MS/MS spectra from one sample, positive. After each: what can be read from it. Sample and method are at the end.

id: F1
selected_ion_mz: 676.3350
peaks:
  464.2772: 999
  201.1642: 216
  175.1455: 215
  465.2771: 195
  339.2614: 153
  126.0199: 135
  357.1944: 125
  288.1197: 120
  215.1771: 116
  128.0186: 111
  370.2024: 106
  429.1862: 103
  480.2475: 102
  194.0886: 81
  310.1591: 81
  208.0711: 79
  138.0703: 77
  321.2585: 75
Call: Best ion formula, uncertain: C32H54NO12S+. (p = 0.59). RT 264 s.
Peak formulas, by exact mass: 128.0186: CH6NO6+ | 201.1642: C15H21+ | 215.1771: C16H23+ | 288.1197: C16H18NO4+ | 357.1944: C15H33O7S+ | 465.2771: C30H41O2S+
Chance of each structure for C32H53NO12S [M+H]+: CC(CCC(=O)NCCS(=O)(=O)O)C1CCC2C3CCC4CC(OC5OC(C(=O)O)C(O)C(O)C5O)CCC4(C)C3CC(O)C12C 0.17 | CC(CCC(=O)NCCS(=O)(=O)O)C1CCC2C3C(O)CC4CC(OC5OC(C(=O)O)C(O)C(O)C5O)CCC4(C)C3CCC12C (in silico) 0.06 | CC(CCC(=O)NCCS(=O)(=O)O)C1CCC2C3CC(O)C4CC(OC5OC(C(=O)O)C(O)C(O)C5O)CCC4(C)C3CCC12C 0.03 | other 0.74

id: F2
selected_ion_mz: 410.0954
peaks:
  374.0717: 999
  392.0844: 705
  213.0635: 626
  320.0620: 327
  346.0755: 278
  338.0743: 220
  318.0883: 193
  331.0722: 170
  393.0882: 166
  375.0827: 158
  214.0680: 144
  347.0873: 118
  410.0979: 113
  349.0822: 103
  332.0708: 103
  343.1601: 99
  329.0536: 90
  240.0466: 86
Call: C20H16N3O7+; most likely C20H15N3O7 as [M+H]+. No structure assigned. (p = 0.92). RT 265 s.
Peak formulas, by exact mass: 213.0635: C12H9N2O2+ | 318.0883: C18H12N3O3+ loss of C2H4O4 | 331.0722: C19H11N2O4+ loss of CH5NO3 | 338.0743: C17H12N3O5+ loss of C3H4O2 | 349.0822: C19H13N2O5+ loss of CH3NO2 | 392.0844: C20H14N3O6+ loss of H2O | 410.0979: C20H16N3O7+ precursor

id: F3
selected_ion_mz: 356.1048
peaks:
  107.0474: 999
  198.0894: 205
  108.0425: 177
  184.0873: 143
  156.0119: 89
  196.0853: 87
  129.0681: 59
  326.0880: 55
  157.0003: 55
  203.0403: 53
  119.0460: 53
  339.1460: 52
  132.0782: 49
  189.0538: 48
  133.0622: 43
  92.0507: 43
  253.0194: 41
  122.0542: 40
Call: Candidate ion formulas, none certain: C12H19N3NaO8+ (89% of fragment height). RT 267 s.

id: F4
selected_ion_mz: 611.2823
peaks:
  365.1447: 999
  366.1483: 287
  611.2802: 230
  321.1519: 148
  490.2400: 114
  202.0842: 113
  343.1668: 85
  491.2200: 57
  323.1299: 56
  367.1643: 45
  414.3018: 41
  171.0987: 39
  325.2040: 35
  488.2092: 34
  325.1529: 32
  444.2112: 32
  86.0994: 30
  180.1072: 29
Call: C33H40N4NaO6+; most likely C33H40N4O6 as [M+Na]+. No structure assigned. Class: Tetrapyrroles and derivatives. Another ion of the same compound would help confirm this. (p = 0.85). RT 269 s.

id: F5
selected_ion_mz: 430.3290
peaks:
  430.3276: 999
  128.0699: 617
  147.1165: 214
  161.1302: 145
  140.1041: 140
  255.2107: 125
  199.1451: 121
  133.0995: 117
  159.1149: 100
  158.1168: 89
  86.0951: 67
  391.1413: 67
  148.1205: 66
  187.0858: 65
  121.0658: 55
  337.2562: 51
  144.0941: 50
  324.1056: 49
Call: Best ion formula, uncertain: C27H44NO3+. (p = 0.82). RT 270 s.
Peak formulas, by exact mass: 86.0951: C5H12N+ | 128.0699: C6H10NO2+ | 133.0995: C10H13+ | 147.1165: C11H15+ | 158.1168: C8H16NO2+ | 159.1149: C12H15+ | 255.2107: C19H27+ | 430.3276: C27H44NO3+ precursor

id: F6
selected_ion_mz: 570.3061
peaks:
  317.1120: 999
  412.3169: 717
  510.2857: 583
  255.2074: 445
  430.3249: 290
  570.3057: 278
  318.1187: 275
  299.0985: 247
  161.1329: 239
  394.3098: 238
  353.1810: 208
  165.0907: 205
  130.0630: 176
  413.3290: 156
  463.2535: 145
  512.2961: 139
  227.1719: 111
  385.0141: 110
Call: C29H48NO8S+; most likely C29H47NO8S as [M+H]+. No structure assigned. Class: Steroids and steroid derivatives. A better scan would help confirm this. (p = 0.88). RT 273 s.
Peak formulas, by exact mass: 161.1329: C12H17+ | 165.0907: C10H13O2+ | 255.2074: C19H27+ | 412.3169: C27H42NO2+ | 510.2857: C27H44NO6S+ loss of C2H4O2 | 570.3057: C29H48NO8S+ precursor

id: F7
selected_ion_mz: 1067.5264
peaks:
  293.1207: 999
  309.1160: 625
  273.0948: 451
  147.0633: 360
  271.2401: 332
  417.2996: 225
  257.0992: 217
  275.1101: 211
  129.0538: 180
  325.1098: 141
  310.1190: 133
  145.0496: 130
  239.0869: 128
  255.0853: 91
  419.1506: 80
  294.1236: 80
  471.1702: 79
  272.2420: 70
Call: [M+H-H2O]+ of C50H84O25; probably Capsianoside ii, C=CC(C)(CCC=C(C)CCC=C(C)CCC=C(C)COC1OC(C)C(O)C(OC2OC(COC3OC(C)C(O)C(O)C3O)C(O)C(O)C2O)C1O)OC1OC(CO)C(O)C(O)C1OC1OC(CO)C(O)C(O)C1O or a near isomer. Class: Prenol lipids. (p = 0.80). RT 277 s.
Peak formulas, by exact mass: 129.0538: C6H9O3+ | 145.0496: C6H9O4+ | 147.0633: C6H11O4+ | 255.0853: C12H15O6+ | 257.0992: C12H17O6+ | 271.2401: C20H31+ | 273.0948: C12H17O7+ | 275.1101: C12H19O7+ | 293.1207: C12H21O8+ | 309.1160: C12H21O9+ | 325.1098: C12H21O10+ | 417.2996: C26H41O4+
Chance of each structure for C50H84O25 [M+H-H2O]+: Capsianoside ii, C=CC(C)(CCC=C(C)CCC=C(C)CCC=C(C)COC1OC(C)C(O)C(OC2OC(COC3OC(C)C(O)C(O)C3O)C(O)C(O)C2O)C1O)OC1OC(CO)C(O)C(O)C1OC1OC(CO)C(O)C(O)C1O 0.80 | other 0.20

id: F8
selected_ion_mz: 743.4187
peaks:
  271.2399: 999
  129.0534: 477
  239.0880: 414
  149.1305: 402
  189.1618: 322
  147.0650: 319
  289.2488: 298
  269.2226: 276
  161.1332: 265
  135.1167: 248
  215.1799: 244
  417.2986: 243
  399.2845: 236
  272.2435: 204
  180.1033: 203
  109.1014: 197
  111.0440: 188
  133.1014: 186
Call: C38H63O14+; most likely C38H62O14 as [M+H]+. No structure assigned. Class: Prenol lipids. (p = 0.75). RT 277 s.
Peak formulas, by exact mass: 109.1014: C8H13+ | 111.0440: C6H7O2+ | 129.0534: C6H9O3+ | 133.1014: C10H13+ | 135.1167: C10H15+ | 147.0650: C6H11O4+ | 149.1305: C11H17+ | 189.1618: C14H21+ | 215.1799: C16H23+ | 271.2399: C20H31+ | 289.2488: C20H33O+ | 399.2845: C26H39O3+ | 417.2986: C26H41O4+

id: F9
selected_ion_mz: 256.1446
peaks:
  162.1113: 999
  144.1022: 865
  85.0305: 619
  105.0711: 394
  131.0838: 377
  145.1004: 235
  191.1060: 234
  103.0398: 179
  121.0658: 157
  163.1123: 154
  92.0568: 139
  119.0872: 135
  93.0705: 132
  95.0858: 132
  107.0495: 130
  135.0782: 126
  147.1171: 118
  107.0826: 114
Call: Fragments with one fitting formula: 147.1171 C11H15+, 145.1004 C11H13+, 107.0495 C7H7O+, 95.0858 C7H11+, 93.0705 C7H9+. RT 281 s.

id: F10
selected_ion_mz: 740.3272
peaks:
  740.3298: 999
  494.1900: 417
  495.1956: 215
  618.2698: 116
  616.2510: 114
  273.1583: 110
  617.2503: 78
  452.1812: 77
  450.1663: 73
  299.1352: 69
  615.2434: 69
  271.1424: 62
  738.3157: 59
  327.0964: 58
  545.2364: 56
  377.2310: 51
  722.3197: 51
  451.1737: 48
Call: Candidate ion formulas, none certain: C45H46N3O7+ (100% of fragment height). Precursor loses H2O to 722.3197. RT 283 s.

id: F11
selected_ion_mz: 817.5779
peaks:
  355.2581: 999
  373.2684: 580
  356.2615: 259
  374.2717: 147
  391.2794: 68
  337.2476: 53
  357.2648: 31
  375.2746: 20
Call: Ion formula C48H81O10+; adduct and structure open. A better scan would help confirm this. Some main peaks are unassigned, so the spectrum may be mixed. RT 289 s.

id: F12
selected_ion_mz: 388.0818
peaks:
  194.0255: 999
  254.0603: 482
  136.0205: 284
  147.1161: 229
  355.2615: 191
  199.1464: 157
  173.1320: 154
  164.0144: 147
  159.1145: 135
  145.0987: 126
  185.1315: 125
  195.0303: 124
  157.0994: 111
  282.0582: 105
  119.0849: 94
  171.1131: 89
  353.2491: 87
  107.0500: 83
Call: Fragments with one fitting formula: 173.1320 C13H17+, 147.1161 C11H15+, 119.0849 C9H11+. RT 291 s.

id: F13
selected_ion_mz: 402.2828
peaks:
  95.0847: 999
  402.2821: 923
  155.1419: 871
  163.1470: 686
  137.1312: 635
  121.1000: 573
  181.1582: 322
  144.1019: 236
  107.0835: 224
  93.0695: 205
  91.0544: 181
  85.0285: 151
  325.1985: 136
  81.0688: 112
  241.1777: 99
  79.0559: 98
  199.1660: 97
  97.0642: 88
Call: C21H40NO6+; most likely C21H39NO6 as [M+H]+. No structure assigned. (p = 0.87). RT 292 s.
Peak formulas, by exact mass: 81.0688: C6H9+ | 85.0285: C4H5O2+ | 91.0544: C7H7+ | 93.0695: C7H9+ | 95.0847: C7H11+ | 97.0642: C6H9O+ | 121.1000: C9H13+ | 137.1312: C10H17+ | 144.1019: C7H14NO2+ | 155.1419: C10H19O+ | 163.1470: C12H19+ | 181.1582: C12H21O+ | 241.1777: C14H25O3+ | 325.1985: C18H29O5+ loss of C3H11NO | 402.2821: C21H40NO6+ precursor

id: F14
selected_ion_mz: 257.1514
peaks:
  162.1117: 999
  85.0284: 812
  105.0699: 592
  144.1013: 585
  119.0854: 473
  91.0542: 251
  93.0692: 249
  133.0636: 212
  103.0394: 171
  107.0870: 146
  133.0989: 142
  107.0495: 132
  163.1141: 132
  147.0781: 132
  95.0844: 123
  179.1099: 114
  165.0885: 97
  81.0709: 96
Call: Fragments with one fitting formula: 119.0854 C9H11+, 107.0495 C7H7O+, 105.0699 C8H9+, 91.0542 C7H7+, 85.0284 C4H5O2+. Often a marker: 91.0542 (benzyl or tropylium); isomers are possible. RT 296 s.

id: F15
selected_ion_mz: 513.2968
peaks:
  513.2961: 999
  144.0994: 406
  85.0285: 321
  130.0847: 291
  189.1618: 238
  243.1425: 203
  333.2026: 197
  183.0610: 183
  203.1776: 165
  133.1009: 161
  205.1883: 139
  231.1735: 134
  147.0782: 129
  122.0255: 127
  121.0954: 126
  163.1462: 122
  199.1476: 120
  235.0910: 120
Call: Fragments with one fitting formula: 133.1009 C10H13+, 121.0954 C4H13N2O2+, 85.0285 C4H5O2+. RT 296 s.

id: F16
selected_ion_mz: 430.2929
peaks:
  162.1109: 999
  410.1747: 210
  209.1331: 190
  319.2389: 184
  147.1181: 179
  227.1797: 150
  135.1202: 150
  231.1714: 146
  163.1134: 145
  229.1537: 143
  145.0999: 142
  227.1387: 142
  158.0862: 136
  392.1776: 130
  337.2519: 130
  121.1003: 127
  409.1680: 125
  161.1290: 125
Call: [M+H-2H2O]+ of C26H43NO6; a weak lead is glycocholic acid, CC(CCC(=O)NCC(=O)O)C1CCC2C3C(O)CC4CC(O)CCC4(C)C3CC(O)C12C or something close to it. Another ion of the same compound would help confirm this. (p = 0.56). RT 298 s.
Peak formulas, by exact mass: 121.1003: C9H13+ | 145.0999: C11H13+ | 162.1109: C7H16NO3+ | 209.1331: C16H17+ | 227.1797: C17H23+ | 231.1714: C16H23O+ | 319.2389: C24H31+ | 337.2519: C24H33O+ loss of C2H7NO3

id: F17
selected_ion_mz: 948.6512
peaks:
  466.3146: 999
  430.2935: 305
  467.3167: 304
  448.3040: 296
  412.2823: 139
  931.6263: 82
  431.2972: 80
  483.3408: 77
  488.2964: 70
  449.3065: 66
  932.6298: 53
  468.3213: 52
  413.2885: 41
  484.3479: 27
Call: [2M+NH4]+ of C26H43NO6, probably glycocholic acid, CC(CCC(=O)NCC(=O)O)C1CCC2C3C(O)CC4CC(O)CCC4(C)C3CC(O)C12C. Class: Steroids and steroid derivatives. Another ion of the same compound would help confirm this. (p = 0.75). RT 299 s.
Peak formulas, by exact mass: 430.2935: C26H40NO4+ | 448.3040: C26H42NO5+ | 466.3146: C26H44NO6+ | 931.6263: C52H87N2O12+ loss of NH3

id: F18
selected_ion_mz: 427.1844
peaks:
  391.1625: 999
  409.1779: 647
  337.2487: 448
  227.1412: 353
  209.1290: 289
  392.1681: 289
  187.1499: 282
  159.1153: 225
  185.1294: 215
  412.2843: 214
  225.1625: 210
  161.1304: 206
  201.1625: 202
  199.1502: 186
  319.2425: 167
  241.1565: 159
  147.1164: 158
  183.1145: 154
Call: C23H27N2O6+; most likely C23H26N2O6 as [M+H]+. No structure assigned. A better scan would help confirm this. (p = 0.88). RT 300 s.
Peak formulas, by exact mass: 147.1164: C11H15+ | 159.1153: C12H15+ | 161.1304: C12H17+ | 183.1145: C14H15+ | 201.1625: C15H21+ | 209.1290: C11H17N2O2+ | 225.1625: C17H21+ | 227.1412: C16H19O+ | 241.1565: C17H21O+ | 391.1625: C23H23N2O4+ loss of 2 H2O

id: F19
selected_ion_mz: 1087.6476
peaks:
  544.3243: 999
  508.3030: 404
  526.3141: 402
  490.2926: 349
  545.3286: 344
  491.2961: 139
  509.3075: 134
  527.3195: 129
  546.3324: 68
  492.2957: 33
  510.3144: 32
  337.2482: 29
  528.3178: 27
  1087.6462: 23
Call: Ion formula C62H91N2O14+; adduct and structure open. Some main peaks are unassigned, so the spectrum may be mixed. RT 305 s.

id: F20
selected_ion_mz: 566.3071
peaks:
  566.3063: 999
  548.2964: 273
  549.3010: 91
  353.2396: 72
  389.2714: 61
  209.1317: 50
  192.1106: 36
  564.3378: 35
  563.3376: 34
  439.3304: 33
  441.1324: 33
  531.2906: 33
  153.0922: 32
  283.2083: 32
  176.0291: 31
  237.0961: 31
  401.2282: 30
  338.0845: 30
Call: C31H45NNaO7+; most likely C31H45NO7 as [M+Na]+. No structure assigned. Class: Steroids and steroid derivatives. Another ion of the same compound would help confirm this. (p = 0.90). RT 306 s.
Peak formulas, by exact mass: 209.1317: C16H17+ | 237.0961: C9H17O7+ | 548.2964: C31H43NNaO6+ loss of H2O | 566.3063: C31H45NNaO7+ precursor

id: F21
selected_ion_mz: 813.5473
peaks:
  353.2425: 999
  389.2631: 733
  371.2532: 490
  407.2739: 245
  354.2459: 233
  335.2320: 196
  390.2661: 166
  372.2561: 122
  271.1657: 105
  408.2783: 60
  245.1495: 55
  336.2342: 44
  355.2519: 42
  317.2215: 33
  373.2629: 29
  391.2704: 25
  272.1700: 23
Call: Ion formula C48H77O10+; adduct and structure open. A better scan would help confirm this. Some main peaks are unassigned, so the spectrum may be mixed. RT 309 s.

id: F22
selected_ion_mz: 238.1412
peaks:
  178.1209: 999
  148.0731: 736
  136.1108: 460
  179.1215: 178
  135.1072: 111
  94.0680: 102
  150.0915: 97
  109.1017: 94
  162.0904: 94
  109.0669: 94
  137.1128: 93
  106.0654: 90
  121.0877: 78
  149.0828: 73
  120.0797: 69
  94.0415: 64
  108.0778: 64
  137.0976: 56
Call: C13H20NO3+; most likely C13H19NO3 as [M+H]+. No structure assigned. A better scan would help confirm this. (p = 0.88). RT 310 s.
Peak formulas, by exact mass: 106.0654: C7H8N+ | 109.1017: C8H13+ | 120.0797: C8H10N+ | 136.1108: C9H14N+ | 150.0915: C9H12NO+ loss of C4H8O2 | 162.0904: C10H12NO+ loss of C3H8O2 | 178.1209: C11H16NO+ loss of C2H4O2

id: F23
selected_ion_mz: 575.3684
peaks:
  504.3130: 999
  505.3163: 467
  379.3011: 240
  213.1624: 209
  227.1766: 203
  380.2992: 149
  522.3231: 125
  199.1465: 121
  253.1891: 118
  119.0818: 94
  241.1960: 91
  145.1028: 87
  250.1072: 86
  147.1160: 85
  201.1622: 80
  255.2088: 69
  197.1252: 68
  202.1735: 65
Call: Best ion formula, uncertain: C29H55N2O7S+. Class: Steroids and steroid derivatives. (p = 0.70). RT 313 s.
Peak formulas, by exact mass: 119.0818: C4H11N2O2+ | 145.1028: C8H17S+ | 147.1160: C11H15+ | 199.1465: C15H19+ | 201.1622: C15H21+ | 213.1624: C16H21+ | 227.1766: C17H23+ | 250.1072: C13H16NO4+ | 253.1891: C14H25N2O2+ | 255.2088: C19H27+ | 504.3130: C29H46NO4S+ loss of H9NO3 | 522.3231: C29H48NO5S+ loss of 2 H2O + NH3
Chance of each structure for C29H51NO7S [M+NH4]+: CC(CCCC(C)C1CCC2C3C(O)CC4CC(O)CCC4(C)C3CC(O)C12C)C(=O)NCCS(=O)(=O)O 0.40 | CC(CCCC(C)C1CCC2C3C(O)CC4CC(O)CC(O)C4(C)C3CCC12C)C(=O)NCCS(=O)(=O)O 0.04 | other 0.56

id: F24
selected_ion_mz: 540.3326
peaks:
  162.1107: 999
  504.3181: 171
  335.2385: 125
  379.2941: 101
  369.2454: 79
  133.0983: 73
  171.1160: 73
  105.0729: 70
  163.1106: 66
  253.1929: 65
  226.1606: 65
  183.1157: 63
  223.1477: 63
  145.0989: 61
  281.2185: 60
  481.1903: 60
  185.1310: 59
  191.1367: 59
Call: Best ion formula, uncertain: C29H50NO6S+. Another ion of the same compound would help confirm this. (p = 0.55). RT 314 s.
Peak formulas, by exact mass: 105.0729: C5H13S+ | 162.1107: C7H16NO3+ | 163.1106: C11H15O+ | 171.1160: C13H15+ | 183.1157: C14H15+ | 185.1310: C14H17+ | 223.1477: C17H19+ | 226.1606: C13H24NS+ | 253.1929: C19H25+ | 369.2454: C21H37O3S+

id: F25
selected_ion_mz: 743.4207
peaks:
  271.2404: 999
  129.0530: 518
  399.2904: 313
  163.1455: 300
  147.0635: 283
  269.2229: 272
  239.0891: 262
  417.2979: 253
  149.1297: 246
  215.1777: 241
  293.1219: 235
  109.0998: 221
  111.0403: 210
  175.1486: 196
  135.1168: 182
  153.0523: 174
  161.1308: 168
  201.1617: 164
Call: C38H63O14+; most likely C38H62O14 as [M+H]+. No structure assigned. Class: Prenol lipids. (p = 0.76). RT 317 s.
Peak formulas, by exact mass: 109.0998: C8H13+ | 129.0530: C6H9O3+ | 135.1168: C10H15+ | 147.0635: C6H11O4+ | 161.1308: C12H17+ | 175.1486: C13H19+ | 201.1617: C15H21+ | 215.1777: C16H23+ | 239.0891: C12H15O5+ | 269.2229: C20H29+ | 271.2404: C20H31+ | 293.1219: C12H21O8+ | 399.2904: C26H39O3+ | 417.2979: C26H41O4+

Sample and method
Organisms in the study include: Homo sapiens, Bacteria
Instrument: Orbitrap Fusion
Preparation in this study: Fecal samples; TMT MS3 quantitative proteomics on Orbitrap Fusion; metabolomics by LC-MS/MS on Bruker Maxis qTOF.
Study design: Fecal samples from patients with ulcerative colitis of varying endoscopic severity were profiled by metabolomics and TMT metaproteomics. The design compares severity groups (UC 1 to 5) based on clinical endoscopic scores.
Title: UC Severity Multiomics MSV000082094
Repository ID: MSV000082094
